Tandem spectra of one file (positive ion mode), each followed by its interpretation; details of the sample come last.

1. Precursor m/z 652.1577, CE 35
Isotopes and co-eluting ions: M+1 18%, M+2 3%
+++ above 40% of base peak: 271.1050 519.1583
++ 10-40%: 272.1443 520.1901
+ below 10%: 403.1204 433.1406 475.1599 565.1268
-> Ion formula C29H31O17+; adduct and structure open. What was isolated is the M+1 isotope of that ion. Observed at 3152 s.

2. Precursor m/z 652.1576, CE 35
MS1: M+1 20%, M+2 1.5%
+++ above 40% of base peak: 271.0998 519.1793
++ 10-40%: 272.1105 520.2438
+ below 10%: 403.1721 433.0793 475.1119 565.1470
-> Ion formula C29H31O17+; adduct and structure open. What was isolated is the M+1 isotope of that ion. Observed at 3146 s.

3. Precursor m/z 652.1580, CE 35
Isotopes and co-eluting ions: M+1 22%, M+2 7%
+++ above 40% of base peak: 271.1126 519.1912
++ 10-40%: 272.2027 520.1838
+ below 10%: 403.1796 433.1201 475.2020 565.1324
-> Ion formula C29H31O17+; adduct and structure open. What was isolated is the M+1 isotope of that ion. (p = 0.91). Observed at 3162 s.

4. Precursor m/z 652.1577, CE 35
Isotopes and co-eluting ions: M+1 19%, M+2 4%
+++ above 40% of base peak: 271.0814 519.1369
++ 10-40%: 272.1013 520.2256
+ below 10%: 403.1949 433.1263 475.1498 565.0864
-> Ion formula C29H31O17+; adduct and structure open. What was isolated is the M+1 isotope of that ion. (p = 0.94). Observed at 3153 s.

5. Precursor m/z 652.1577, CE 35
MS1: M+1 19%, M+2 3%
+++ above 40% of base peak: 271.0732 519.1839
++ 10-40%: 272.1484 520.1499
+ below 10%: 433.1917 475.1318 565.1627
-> Tentative formulas, best first: C20H35N3O19P+ 0.33; C32H31NO12P+ 0.26. Observed at 3191 s.

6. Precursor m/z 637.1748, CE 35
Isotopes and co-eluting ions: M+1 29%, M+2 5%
+++ above 40% of base peak: 301.0693 [C16H13O6+] 505.1309
+ below 10%: 286.0496 618.2491 619.3792
-> Ion formula probably C29H33O16+. (p = 0.79). Observed at 3164 s.
Ranked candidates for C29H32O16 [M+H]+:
COc1ccc(-c2cc(=O)c3c(O)cc(OC4OC(COC(C)=O)C(O)C(O)C4OC4OCC(O)(CO)C4O)cc3o2)cc1O, p=0.16
COc1cc(-c2cc(=O)c3c(O)cc(OC4OC(COC(C)=O)C(O)C(O)C4OC4OCC(O)(CO)C4O)cc3o2)ccc1O, p=0.13
COc1ccc(-c2cc(=O)c3c(OC4OCC(O)(CO)C4O)cc(OC4OC(COC(C)=O)C(O)C(O)C4O)cc3o2)cc1O, p=0.06
other, p=0.65

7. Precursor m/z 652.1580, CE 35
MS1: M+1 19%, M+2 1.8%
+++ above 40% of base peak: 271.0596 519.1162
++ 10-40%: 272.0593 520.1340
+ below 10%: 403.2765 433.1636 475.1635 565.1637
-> Ion formula C29H31O17+; adduct and structure open. What was isolated is the M+1 isotope of that ion. (p = 0.98). Observed at 3150 s.

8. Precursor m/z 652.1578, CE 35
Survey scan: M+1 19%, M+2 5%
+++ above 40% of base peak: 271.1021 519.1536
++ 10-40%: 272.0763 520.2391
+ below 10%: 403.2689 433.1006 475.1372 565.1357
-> Ion formula C29H31O17+; adduct and structure open. What was isolated is the M+1 isotope of that ion. (p = 0.91). Observed at 3143 s.

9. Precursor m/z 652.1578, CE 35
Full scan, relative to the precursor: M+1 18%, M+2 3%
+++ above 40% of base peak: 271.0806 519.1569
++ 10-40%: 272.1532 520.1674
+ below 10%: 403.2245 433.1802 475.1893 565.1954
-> Tentative formulas, best first: C20H35N3O19P+ 0.35. Observed at 3188 s.

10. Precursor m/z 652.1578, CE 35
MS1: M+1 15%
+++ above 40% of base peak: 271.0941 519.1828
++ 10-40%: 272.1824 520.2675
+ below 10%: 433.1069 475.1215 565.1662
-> Ion formula C29H31O17+; adduct and structure open. What was isolated is the M+1 isotope of that ion. Observed at 3158 s.

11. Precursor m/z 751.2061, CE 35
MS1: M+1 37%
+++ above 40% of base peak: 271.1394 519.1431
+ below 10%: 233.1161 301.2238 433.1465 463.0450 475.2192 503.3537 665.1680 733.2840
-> Tentative formulas, best first: C28H40N4O18P+ 0.15. Observed at 3142 s.

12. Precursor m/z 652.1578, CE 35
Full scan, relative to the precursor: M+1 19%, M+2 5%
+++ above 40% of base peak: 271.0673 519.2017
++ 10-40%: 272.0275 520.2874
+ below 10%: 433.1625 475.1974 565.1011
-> Ion formula C29H31O17+; adduct and structure open. What was isolated is the M+1 isotope of that ion. (p = 0.91). Observed at 3141 s.

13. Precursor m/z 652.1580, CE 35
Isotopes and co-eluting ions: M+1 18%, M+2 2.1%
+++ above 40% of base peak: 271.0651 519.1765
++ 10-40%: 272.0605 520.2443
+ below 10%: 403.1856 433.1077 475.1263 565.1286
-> Ion formula C29H31O17+; adduct and structure open. What was isolated is the M+1 isotope of that ion. (p = 0.98). Observed at 3160 s.

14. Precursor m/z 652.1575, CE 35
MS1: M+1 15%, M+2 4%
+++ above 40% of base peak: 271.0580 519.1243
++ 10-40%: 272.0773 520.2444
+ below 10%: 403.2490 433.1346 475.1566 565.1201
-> Ion formula C29H31O17+; adduct and structure open. What was isolated is the M+1 isotope of that ion. Observed at 3155 s.

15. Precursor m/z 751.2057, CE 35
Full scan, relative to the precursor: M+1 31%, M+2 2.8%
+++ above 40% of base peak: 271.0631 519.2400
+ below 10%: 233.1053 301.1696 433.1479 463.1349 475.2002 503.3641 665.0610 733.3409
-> Tentative formulas, best first: C28H40N4O18P+ 0.08. Observed at 3144 s.

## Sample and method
Listed for the study as a whole: Petroselinum crispum, blank sample
Instrument: LTQ-FT (Thermo Fisher Scientific)
Sample: organism: Petroselinum crispum; tissue: shoot; cultivar: Paramount
Title: LC-MS analysis of parsley
Accession: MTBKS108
